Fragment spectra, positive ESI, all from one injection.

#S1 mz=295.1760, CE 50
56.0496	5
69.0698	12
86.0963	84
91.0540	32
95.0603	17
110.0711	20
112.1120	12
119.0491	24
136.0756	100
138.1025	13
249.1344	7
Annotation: Tentative composition C14H23N4O3+. The spectrum may be mixed. Observed at 349 s.
Peak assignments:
  56.0496 C3H6N+
  69.0698 C5H9+
  86.0963 C5H12N+
  91.0540 C7H7+
  95.0603 C5H7N2+
  110.0711 C5H8N3+
  112.1120 C7H14N+
  119.0491 C8H7O+
  136.0756 C8H10NO+
  138.1025 C7H12N3+
  249.1344 C12H17N4O2+ (C2H6O lost)

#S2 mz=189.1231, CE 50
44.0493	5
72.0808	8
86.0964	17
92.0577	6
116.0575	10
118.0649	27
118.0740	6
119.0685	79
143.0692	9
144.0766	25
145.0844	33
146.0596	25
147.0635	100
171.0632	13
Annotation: Composition C8H17N2O3+; not identified further. Some main peaks are unassigned, so the spectrum may be mixed. The spectrum may be mixed. Observed at 349 s.

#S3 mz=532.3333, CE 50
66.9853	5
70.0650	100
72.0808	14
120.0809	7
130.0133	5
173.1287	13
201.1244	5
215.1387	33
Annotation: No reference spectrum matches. Tentative formulas, best first: C24H46N5O8+ (86% of fragment height). By mass alone: 173.1287 C8H17N2O2+, 120.0809 C8H10N+, 72.0808 C4H10N+, 70.0650 C4H8N+. Often a marker: 70.0650 (proline immonium); isomers are possible. Observed at 350 s.

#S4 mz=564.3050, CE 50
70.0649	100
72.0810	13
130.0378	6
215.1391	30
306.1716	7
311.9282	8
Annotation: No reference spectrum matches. No formula scored well. By mass alone: 72.0810 C4H10N+, 70.0649 C4H8N+. Often a marker: 70.0649 (proline immonium); isomers are possible. Observed at 350 s.

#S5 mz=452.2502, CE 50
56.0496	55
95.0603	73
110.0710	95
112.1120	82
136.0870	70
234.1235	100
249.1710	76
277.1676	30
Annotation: Tentative composition C21H34N5O6+. This scan alone may not settle the call. Observed at 350 s.
Peak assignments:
  56.0496 C3H6N+
  95.0603 C5H7N2+
  110.0710 C5H8N3+
  112.1120 C7H14N+
  136.0870 C7H10N3+
  234.1235 C12H16N3O2+
  249.1710 C13H21N4O+
  277.1676 C16H23NO3+•

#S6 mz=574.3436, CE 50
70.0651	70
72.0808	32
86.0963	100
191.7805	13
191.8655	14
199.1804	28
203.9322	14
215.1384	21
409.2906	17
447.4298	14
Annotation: Tentative composition C26H48N5O9+. Observed at 350 s.
Peak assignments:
  70.0651 C4H8N+
  72.0808 C4H10N+
  86.0963 C5H12N+
  199.1804 C11H23N2O+
  215.1384 C10H19N2O3+
  409.2906 C19H41N2O7+

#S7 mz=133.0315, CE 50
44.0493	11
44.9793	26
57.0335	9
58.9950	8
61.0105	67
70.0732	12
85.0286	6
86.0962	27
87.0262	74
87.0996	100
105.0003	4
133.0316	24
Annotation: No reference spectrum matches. No formula scored well. Neutral losses: CH2O2 to 87.0262. By mass alone: 85.0286 C4H5O2+, 57.0335 C3H5O+. The spectrum may be mixed. Observed at 350 s.

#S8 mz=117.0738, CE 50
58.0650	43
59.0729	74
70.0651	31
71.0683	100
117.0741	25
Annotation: Composition C5H10NO2+; not identified further. Class: Carboxylic acids and derivatives. The selected precursor is its M+1 isotope peak. Observed at 350 s.

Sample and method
Organism: Escherichia coli
MS platform: Thermo Orbitrap Exploris 240
Run details: material: culture supernatant; time: 4 h; dose: 4x MIC; strain: clinical isolate
Title: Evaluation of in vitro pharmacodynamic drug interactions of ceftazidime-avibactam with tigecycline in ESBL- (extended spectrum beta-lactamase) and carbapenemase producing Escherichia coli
